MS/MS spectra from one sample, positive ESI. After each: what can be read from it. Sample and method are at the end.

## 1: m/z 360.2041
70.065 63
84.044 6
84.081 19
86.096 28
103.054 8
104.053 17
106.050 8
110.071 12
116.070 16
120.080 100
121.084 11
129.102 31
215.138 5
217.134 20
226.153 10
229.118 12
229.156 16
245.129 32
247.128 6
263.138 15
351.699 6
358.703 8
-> Low-mass fragments fit 116.070 C5H10NO2+, 110.071 C5H8N3+, 106.050 C3H8NO3+, 103.054 C8H7+, 86.096 C5H12N+, 84.081 C5H10N+, 84.044 C4H6NO+, 70.065 C4H8N+. Ranked ion formulas (unconfirmed): C16H31N3O4P+ 0.22. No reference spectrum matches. Retention 3.9 min.

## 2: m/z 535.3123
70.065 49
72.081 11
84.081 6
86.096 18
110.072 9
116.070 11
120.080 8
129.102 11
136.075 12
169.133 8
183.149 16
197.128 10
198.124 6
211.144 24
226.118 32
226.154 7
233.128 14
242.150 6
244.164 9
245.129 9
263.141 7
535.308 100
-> Low-mass fragments fit 116.070 C5H10NO2+, 86.096 C5H12N+, 84.081 C5H10N+, 72.081 C4H10N+, 70.065 C4H8N+. Ranked ion formulas (unconfirmed): C27H43N4O7+ 0.08. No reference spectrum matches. Retention 4.2 min.

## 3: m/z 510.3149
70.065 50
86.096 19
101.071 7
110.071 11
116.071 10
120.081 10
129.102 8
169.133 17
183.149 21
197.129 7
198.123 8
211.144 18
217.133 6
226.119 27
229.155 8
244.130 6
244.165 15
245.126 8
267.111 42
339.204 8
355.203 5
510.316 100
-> Low-mass fragments fit 116.071 C5H10NO2+, 110.071 C5H8N3+, 101.071 C4H9N2O+, 86.096 C5H12N+, 70.065 C4H8N+. No confident formula. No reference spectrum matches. Retention 4.5 min.

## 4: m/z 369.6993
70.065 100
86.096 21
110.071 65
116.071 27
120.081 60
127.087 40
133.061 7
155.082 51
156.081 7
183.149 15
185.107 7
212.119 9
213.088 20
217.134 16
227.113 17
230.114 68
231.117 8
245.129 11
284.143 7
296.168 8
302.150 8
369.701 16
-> Low-mass fragments fit 156.081 C11H10N+, 155.082 C7H11N2O2+, 127.087 C6H11N2O+, 116.071 C5H10NO2+, 86.096 C5H12N+, 70.065 C4H8N+. No confident formula. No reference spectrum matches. Retention 4.5 min.

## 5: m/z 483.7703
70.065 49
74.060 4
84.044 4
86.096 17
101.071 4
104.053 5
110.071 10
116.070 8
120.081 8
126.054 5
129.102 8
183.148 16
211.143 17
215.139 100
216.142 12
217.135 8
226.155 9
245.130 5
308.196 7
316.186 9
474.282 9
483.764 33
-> Low-mass fragments fit 116.070 C5H10NO2+, 110.071 C5H8N3+, 86.096 C5H12N+, 70.065 C4H8N+. No confident formula. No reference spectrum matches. Retention 4.6 min.

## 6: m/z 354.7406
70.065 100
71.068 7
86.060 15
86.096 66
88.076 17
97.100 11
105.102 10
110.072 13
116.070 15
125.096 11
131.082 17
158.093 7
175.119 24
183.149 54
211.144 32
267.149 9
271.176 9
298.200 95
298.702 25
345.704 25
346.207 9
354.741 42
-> Low-mass fragments fit 116.070 C5H10NO2+, 105.102 C4H13N2O+, 97.100 C7H13+, 88.076 C4H10NO+, 86.096 C5H12N+, 86.060 C4H8NO+, 70.065 C4H8N+. No confident formula. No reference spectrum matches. Retention 4.6 min.

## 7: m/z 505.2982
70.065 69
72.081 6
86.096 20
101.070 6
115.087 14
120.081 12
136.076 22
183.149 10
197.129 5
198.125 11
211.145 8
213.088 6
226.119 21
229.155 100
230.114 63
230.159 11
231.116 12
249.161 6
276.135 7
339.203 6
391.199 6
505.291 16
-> [M+H]+ of C26H40N4O6; a weak lead is CCC(C)C(NC(=O)C1CCCN1C(=O)C(NC(=O)C(N)Cc1ccc(O)cc1)C(C)CC)C(=O)O or something close to it. This scan alone may not settle the call. Retention 4.8 min.
Assigned peaks: 70.065 = C4H8N+; 72.081 = C4H10N+; 86.096 = C5H12N+; 101.070 = C4H9N2O+; 115.087 = C5H11N2O+; 136.076 = C8H10NO+; 197.129 = C10H17N2O2+; 226.119 = C10H16N3O3+; 230.114 = C9H16N3O4+; 339.203 = C16H27N4O4+

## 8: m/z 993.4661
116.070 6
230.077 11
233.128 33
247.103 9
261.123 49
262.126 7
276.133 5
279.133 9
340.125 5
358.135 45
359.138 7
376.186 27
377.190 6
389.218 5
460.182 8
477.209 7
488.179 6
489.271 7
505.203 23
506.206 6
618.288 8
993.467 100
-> Likely formula C47H64N10O14 ([M+H]+, ion C47H65N10O14+). Retention 6.0 min.
Assigned peaks: 116.070 = C5H10NO2+; 233.128 = C13H17N2O2+; 247.103 = C8H15N4O5+; 261.123 = C14H17N2O3+; 276.133 = C14H18N3O3+; 279.133 = C14H19N2O4+; 993.467 = C47H65N10O14+ precursor

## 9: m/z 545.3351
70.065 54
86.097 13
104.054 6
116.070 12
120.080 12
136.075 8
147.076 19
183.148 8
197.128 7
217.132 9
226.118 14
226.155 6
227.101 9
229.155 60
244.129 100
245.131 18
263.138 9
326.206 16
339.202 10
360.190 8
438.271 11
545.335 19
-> Low-mass fragments fit 147.076 C5H11N2O3+, 116.070 C5H10NO2+, 86.097 C5H12N+, 70.065 C4H8N+. No confident formula. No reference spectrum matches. Retention 6.3 min.

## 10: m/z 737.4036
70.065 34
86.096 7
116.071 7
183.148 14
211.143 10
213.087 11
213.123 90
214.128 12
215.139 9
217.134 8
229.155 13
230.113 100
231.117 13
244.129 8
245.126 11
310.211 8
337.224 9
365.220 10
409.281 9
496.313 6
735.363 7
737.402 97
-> Low-mass fragments fit 116.071 C5H10NO2+, 86.096 C5H12N+, 70.065 C4H8N+. No confident formula. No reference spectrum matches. Retention 6.4 min.

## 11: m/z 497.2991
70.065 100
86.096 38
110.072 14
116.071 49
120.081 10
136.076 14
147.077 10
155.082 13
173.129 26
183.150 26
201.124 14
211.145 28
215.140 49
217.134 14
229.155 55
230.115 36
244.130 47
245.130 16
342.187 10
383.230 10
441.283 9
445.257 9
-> Tentative composition C24H41N4O7+. Retention 6.5 min.
Assigned peaks: 70.065 = C4H8N+; 86.096 = C5H12N+; 110.072 = C5H8N3+; 116.071 = C5H10NO2+; 136.076 = C8H10NO+; 147.077 = C5H11N2O3+; 155.082 = C7H11N2O2+; 173.129 = C8H17N2O2+; 201.124 = C9H17N2O3+; 215.140 = C10H19N2O3+; 217.134 = C13H17N2O+; 244.130 = C10H18N3O4+

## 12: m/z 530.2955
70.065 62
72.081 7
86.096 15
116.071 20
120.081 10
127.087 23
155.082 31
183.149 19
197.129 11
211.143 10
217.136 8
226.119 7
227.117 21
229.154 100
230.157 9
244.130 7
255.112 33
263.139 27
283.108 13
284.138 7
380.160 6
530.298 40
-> Tentative composition C27H40N5O6+. This scan alone may not settle the call. Retention 6.7 min.
Structure candidates for C27H39N5O6 [M+H]+, most likely first: 0.31 CCC(C)C(NC(=O)C1CCCN1C(=O)C(Cc1ccccc1)NC(=O)C1CCCN1C(=O)CN)C(=O)O; 0.13 CC(C)CC(NC(=O)C1CCCN1C(=O)C(Cc1ccccc1)NC(=O)C1CCCN1C(=O)CN)C(=O)O; 0.56 none of these
Assigned peaks: 70.065 = C4H8N+; 72.081 = C4H10N+; 86.096 = C5H12N+; 116.071 = C5H10NO2+; 127.087 = C6H11N2O+; 155.082 = C7H11N2O2+; 197.129 = C10H17N2O2+; 226.119 = C10H16N3O3+; 227.117 = C14H15N2O+; 255.112 = C15H15N2O2+; 263.139 = C14H19N2O3+; 283.108 = C16H15N2O3+; 284.138 = C16H18N3O2+; 530.298 = C27H40N5O6+ precursor

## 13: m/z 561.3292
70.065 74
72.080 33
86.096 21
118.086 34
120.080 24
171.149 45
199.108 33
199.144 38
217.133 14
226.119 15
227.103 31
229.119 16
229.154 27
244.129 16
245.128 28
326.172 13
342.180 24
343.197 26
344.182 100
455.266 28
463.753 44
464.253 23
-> Low-mass fragments fit 118.086 C5H12NO2+, 86.096 C5H12N+, 72.080 C4H10N+, 70.065 C4H8N+. No confident formula. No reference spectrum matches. Retention 6.7 min.

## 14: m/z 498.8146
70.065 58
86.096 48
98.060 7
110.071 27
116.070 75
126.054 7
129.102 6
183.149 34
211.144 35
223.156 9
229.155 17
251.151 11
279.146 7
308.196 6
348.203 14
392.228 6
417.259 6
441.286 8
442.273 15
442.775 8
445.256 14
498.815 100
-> Low-mass fragments fit 129.102 C6H13N2O+, 116.070 C5H10NO2+, 98.060 C5H8NO+, 86.096 C5H12N+, 70.065 C4H8N+. No confident formula. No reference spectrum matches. Retention 6.8 min.

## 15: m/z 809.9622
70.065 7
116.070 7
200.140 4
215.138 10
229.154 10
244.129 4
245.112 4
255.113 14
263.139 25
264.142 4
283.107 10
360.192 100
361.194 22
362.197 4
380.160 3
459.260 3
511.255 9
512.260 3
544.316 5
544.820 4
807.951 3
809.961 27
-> Low-mass fragments fit 116.070 C5H10NO2+, 70.065 C4H8N+. No confident formula. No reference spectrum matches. Retention 7.2 min.

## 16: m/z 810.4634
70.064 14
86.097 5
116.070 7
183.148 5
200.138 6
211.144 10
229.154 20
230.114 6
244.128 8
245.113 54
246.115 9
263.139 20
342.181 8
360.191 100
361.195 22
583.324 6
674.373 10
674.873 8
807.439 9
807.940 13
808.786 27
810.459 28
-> Low-mass fragments fit 116.070 C5H10NO2+, 86.097 C5H12N+, 70.064 C4H8N+. No confident formula. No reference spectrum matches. Retention 7.5 min.

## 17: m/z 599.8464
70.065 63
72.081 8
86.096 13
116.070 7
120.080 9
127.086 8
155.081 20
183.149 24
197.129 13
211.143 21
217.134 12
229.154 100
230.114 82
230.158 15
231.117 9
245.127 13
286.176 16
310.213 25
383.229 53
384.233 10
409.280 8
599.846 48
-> Low-mass fragments fit 116.070 C5H10NO2+, 86.096 C5H12N+, 72.081 C4H10N+, 70.065 C4H8N+. No confident formula. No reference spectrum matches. Retention 7.5 min.

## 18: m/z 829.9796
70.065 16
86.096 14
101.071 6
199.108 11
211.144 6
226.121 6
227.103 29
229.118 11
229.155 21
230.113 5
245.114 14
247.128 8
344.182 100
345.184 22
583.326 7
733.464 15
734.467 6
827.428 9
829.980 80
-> Low-mass fragments fit 101.071 C4H9N2O+, 86.096 C5H12N+, 70.065 C4H8N+. No confident formula. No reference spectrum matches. Retention 7.7 min.

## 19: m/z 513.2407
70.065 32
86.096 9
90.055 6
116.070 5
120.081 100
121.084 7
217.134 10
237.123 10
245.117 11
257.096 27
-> Low-mass fragments fit 116.070 C5H10NO2+, 90.055 C3H8NO2+, 86.096 C5H12N+, 70.065 C4H8N+. Ranked ion formulas (unconfirmed): C19H37N4O12+ 0.11. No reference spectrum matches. Retention 7.8 min.

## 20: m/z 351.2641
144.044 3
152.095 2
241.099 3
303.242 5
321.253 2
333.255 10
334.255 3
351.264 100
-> The ion is C20H35N2O3+. Retention 8.1 min.

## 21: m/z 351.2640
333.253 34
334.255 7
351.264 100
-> The ion is C20H35N2O3+. Retention 8.4 min.
Assigned peaks: 333.253 = C20H33N2O2+; 351.264 = C20H35N2O3+ precursor

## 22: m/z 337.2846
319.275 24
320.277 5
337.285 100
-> The ion is C20H37N2O2+. Retention 8.8 min.
Assigned peaks: 319.275 = C20H35N2O+; 337.285 = C20H37N2O2+ precursor

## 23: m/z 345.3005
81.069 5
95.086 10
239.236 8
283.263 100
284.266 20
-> [M+H]+ of C20H40O4; probably 2-(2-hydroxyethoxy)ethyl hexadecanoate, CCCCCCCCCCCCCCCC(=O)OCCOCCO or a near isomer. Retention 15.9 min.
Structure candidates for C20H40O4 [M+H]+, most likely first: 0.80 2-(2-hydroxyethoxy)ethyl hexadecanoate, CCCCCCCCCCCCCCCC(=O)OCCOCCO; 0.20 none of these
Assigned peaks: 81.069 = C6H9+; 95.086 = C7H11+; 239.236 = C16H31O+; 283.263 = C18H35O2+

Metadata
Source: Burkholderia
MS platform: impact
Extract: solid-phase extraction
Strain: Burkholderia thailandensis E264
Medium: LB
Time: 24 h
Dataset: Burkholderia trimethoprim LB
